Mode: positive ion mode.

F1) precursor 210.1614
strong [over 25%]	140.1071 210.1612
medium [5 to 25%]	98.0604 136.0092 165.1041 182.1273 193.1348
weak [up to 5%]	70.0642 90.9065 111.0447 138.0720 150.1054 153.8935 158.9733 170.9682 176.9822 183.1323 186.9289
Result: Best structure, with high confidence: ethirimol, CCCCc1c(C)[nH]c(NCC)nc1=O (C11H19N3O, [M+H]+). A better scan would help confirm this. tR 2.5 min.
Possible structures for C11H19N3O [M+H]+ (probability): ethirimol, CCCCc1c(C)[nH]c(NCC)nc1=O (0.93); none of these (0.07)
Peak assignments: 98.0604 C5H8NO+ loss of C6H12N2; 140.1071 C8H14NO+ loss of C3H6N2; 193.1348 C11H17N2O+ loss of NH3; 210.1612 C11H20N3O+ (precursor)

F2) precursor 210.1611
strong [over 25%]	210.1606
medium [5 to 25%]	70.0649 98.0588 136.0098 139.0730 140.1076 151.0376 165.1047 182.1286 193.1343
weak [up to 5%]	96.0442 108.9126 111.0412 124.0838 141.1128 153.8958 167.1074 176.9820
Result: Best structure, with high confidence: ethirimol, CCCCc1c(C)[nH]c(NCC)nc1=O (C11H19N3O, [M+H]+). tR 2.5 min.

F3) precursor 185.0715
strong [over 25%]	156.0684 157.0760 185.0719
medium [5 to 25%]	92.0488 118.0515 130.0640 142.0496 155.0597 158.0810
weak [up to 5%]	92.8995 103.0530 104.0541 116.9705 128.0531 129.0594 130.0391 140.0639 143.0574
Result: Ion formula probably C11H9N2O+. This spectrum alone may not be enough to confirm it. tR 2.5 min.
Possible structures (probability): Fuberidazole, c1coc(-c2nc3ccccc3[nH]2)c1 as [M+H]+ (0.33); 1H-pyrrolo[1,2-a]benzimidazole-3-carbaldehyde, O=CC1=CCn2c1nc1ccccc12 as [M+H]+ (0.04); 3-(furan-3-yl)-1H-benzimidazol-3-ium, c1ccc2c(c1)[nH]c[n+]2-c1ccoc1 as [M+H]+ (0.03); none of these (0.60)
Peak assignments: 92.0488 C6H6N+ loss of C5H3NO; 156.0684 C10H8N2+•; 157.0760 C10H9N2+ loss of CO; 185.0719 C11H9N2O+ (precursor)

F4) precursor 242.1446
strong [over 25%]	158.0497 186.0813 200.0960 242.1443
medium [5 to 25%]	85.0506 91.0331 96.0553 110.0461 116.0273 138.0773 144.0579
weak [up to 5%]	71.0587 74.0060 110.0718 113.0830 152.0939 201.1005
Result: Tentatively Terbutryn, CCNc1nc(NC(C)(C)C)nc(SC)n1 (C10H19N5S, [M+H]+). Class: Triazines. tR 2.7 min.
Possible structures for C10H19N5S [M+H]+ (probability): Terbutryn, CCNc1nc(NC(C)(C)C)nc(SC)n1 (0.69); Prometryn, CSc1nc(NC(C)C)nc(NC(C)C)n1 (0.19); none of these (0.12)
Peak assignments: 91.0331 C2H7N2S+ loss of C8H13N3; 96.0553 C4H6N3+ loss of C6H14N2S; 116.0273 C3H6N3S+ loss of C7H14N2; 138.0773 C5H8N5+ loss of C5H12S; 186.0813 C6H12N5S+ loss of C4H8; 200.0960 C7H14N5S+ loss of C3H6; 242.1443 C10H20N5S+ (precursor)

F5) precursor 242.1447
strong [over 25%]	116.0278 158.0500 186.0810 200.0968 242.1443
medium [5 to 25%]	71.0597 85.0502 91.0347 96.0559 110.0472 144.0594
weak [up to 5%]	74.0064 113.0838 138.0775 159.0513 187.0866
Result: Tentatively Terbutryn, CCNc1nc(NC(C)(C)C)nc(SC)n1 (C10H19N5S, [M+H]+). Class: Triazines. tR 2.7 min.
Possible structures for C10H19N5S [M+H]+ (probability): Terbutryn, CCNc1nc(NC(C)(C)C)nc(SC)n1 (0.69); Prometryn, CSc1nc(NC(C)C)nc(NC(C)C)n1 (0.19); none of these (0.12)
Peak assignments: 71.0597 C3H7N2+ loss of C7H13N3S; 74.0064 C2H4NS+ loss of C8H16N4; 96.0559 C4H6N3+ loss of C6H14N2S; 116.0278 C3H6N3S+ loss of C7H14N2; 138.0775 C5H8N5+ loss of C5H12S; 144.0594 C5H10N3S+ loss of C5H10N2; 186.0810 C6H12N5S+ loss of C4H8; 200.0968 C7H14N5S+ loss of C3H6; 242.1443 C10H20N5S+ (precursor)

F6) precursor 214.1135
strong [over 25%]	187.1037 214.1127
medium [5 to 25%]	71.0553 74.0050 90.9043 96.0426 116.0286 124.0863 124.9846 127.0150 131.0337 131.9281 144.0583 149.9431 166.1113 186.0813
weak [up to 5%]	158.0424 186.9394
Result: Ion formula C8H16N5S+; adduct and structure open. tR 2.7 min.

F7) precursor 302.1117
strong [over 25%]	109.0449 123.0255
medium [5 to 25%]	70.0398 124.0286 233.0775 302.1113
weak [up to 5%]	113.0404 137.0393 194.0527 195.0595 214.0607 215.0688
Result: Best structure, with high confidence: flutriafol, OC(Cn1cncn1)(c1ccc(F)cc1)c1ccccc1F (C16H13F2N3O, [M+H]+). tR 2.8 min.

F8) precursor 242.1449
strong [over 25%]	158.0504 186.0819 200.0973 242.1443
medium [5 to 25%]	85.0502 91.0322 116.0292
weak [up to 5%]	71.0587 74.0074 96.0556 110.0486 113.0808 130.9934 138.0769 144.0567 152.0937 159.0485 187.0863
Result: Tentatively Terbutryn, CCNc1nc(NC(C)(C)C)nc(SC)n1 (C10H19N5S, [M+H]+). Class: Triazines. tR 2.9 min.
Possible structures for C10H19N5S [M+H]+ (probability): Terbutryn, CCNc1nc(NC(C)(C)C)nc(SC)n1 (0.69); Prometryn, CSc1nc(NC(C)C)nc(NC(C)C)n1 (0.19); none of these (0.12)
Peak assignments: 91.0322 C2H7N2S+ loss of C8H13N3; 138.0769 C5H8N5+ loss of C5H12S; 186.0819 C6H12N5S+ loss of C4H8; 200.0973 C7H14N5S+ loss of C3H6; 242.1443 C10H20N5S+ (precursor)

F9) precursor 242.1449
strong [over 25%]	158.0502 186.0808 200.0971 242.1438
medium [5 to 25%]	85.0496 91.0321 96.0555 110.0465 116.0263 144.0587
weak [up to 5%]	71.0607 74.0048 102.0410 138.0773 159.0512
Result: Tentatively Terbutryn, CCNc1nc(NC(C)(C)C)nc(SC)n1 (C10H19N5S, [M+H]+). Class: Triazines. tR 2.9 min.
Possible structures for C10H19N5S [M+H]+ (probability): Terbutryn, CCNc1nc(NC(C)(C)C)nc(SC)n1 (0.69); Prometryn, CSc1nc(NC(C)C)nc(NC(C)C)n1 (0.19); none of these (0.12)
Peak assignments: 71.0607 C3H7N2+ loss of C7H13N3S; 91.0321 C2H7N2S+ loss of C8H13N3; 96.0555 C4H6N3+ loss of C6H14N2S; 144.0587 C5H10N3S+ loss of C5H10N2; 186.0808 C6H12N5S+ loss of C4H8; 200.0971 C7H14N5S+ loss of C3H6; 242.1438 C10H20N5S+ (precursor)

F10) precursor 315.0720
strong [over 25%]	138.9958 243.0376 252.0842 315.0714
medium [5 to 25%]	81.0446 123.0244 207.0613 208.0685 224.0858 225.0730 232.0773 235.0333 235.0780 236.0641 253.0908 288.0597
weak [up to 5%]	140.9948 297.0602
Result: Likely Nuarimol, OC(c1ccc(F)cc1)(c1cncnc1)c1ccccc1Cl (C17H12ClFN2O, [M+H]+). Class: Benzene and substituted derivatives. tR 2.9 min.
Possible structures for C17H12ClFN2O [M+H]+ (probability): Nuarimol, OC(c1ccc(F)cc1)(c1cncnc1)c1ccccc1Cl (0.86); none of these (0.14)
Peak assignments: 81.0446 C4H5N2+; 123.0244 C7H4FO+ loss of C10H9ClN2; 138.9958 C7H4ClO+ loss of C10H9FN2; 207.0613 C15H8F+ loss of C2H5ClN2O; 208.0685 C15H9F+•; 232.0773 C16H10NO+ loss of CH3ClFN; 235.0333 C13H9ClFO+ loss of C4H4N2; 243.0376 C15H9ClF+ loss of C2H4N2O; 253.0908 C16H12FNO+•; 288.0597 C16H12ClFNO+ loss of HCN; 297.0602 C17H11ClFN2+ loss of H2O; 315.0714 C17H13ClFN2O+ (precursor)

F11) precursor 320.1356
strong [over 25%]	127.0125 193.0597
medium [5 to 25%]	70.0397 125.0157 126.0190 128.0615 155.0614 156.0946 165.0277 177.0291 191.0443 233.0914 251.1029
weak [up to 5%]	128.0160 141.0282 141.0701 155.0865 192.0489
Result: Low-mass fragments fit 155.0614 C10H7N2+, 126.0190 C5H4NO3+, 70.0397 C2H4N3+. No confident formula. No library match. tR 3.1 min.

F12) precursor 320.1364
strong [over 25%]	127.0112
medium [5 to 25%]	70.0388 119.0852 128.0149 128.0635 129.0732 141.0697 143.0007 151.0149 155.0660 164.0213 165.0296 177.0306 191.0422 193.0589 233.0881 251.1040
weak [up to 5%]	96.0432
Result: Low-mass fragments fit 141.0697 C11H9+, 119.0852 C9H11+. No confident formula. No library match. tR 3.1 min.

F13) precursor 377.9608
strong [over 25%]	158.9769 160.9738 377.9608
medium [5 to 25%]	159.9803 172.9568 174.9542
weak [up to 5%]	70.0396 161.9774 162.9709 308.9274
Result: Likely inorganic or metal-containing ion. tR 3.4 min.

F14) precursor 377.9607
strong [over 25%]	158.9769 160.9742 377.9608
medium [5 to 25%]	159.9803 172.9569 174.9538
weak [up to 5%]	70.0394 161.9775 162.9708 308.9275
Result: Likely inorganic or metal-containing ion. tR 3.4 min.

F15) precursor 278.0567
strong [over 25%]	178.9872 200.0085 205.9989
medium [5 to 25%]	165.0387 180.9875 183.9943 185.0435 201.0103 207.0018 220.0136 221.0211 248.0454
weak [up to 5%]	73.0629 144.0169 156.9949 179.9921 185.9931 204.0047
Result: Mass differences fit CH2O to 248.0454, C6H6 to 200.0085. No confident formula. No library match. tR 3.6 min.

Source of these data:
MS platform: maXis
This injection: material: pesticide standard mix 6; run type: standard; method: LC-MS/MS, qTOF maXis II HD
Project: Pesticide standards on the qTOF Maxis II HD in positive and negative ionisation mode. Collected for the EU project 3D-Plant2Cells
